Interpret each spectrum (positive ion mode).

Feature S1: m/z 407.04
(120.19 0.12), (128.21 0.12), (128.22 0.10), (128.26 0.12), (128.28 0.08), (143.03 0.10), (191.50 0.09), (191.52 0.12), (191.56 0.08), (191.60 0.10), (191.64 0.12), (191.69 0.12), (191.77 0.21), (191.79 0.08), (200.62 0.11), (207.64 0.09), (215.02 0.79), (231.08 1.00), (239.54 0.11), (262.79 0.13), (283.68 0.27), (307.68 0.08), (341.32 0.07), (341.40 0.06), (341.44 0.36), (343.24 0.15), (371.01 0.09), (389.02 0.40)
Best ion formula, uncertain: C12H16NaO14+. This ion alone may not settle the call. Observed at 1.1 min.

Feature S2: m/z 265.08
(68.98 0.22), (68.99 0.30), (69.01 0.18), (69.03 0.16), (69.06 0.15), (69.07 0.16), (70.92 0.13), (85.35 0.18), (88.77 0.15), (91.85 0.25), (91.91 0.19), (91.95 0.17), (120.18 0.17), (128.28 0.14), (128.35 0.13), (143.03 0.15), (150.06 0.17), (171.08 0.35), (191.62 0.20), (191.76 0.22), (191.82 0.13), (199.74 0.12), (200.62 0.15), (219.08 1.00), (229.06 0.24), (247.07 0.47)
Best ion formula, uncertain: C17H13O3+. This scan alone may not settle the call. Observed at 1.6 min.

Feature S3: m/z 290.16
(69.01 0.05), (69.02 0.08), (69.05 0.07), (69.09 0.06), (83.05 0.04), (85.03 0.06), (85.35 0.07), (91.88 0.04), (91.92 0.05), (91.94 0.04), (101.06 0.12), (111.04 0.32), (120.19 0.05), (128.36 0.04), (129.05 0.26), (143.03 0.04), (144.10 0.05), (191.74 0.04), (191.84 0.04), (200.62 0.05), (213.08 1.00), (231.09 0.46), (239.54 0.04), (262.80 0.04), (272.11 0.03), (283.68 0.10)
Best ion formula, uncertain: C13H24NO6+. This scan alone may not settle the call. (p = 0.87). Observed at 2.1 min.

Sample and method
Sample origin: Homo sapiens
Mass spectrometer: LTQ Orbitrap
Sample metadata: treatment: bilberry (Vaccinium myrtillus) supplement; time: 24 h; method: positive ionization, DDA, LTQ Orbitrap; material: urine
Data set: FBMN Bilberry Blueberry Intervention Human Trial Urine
Tags: Metabolomics, Clinical trial, Human Urine, High Resolution LC-MS
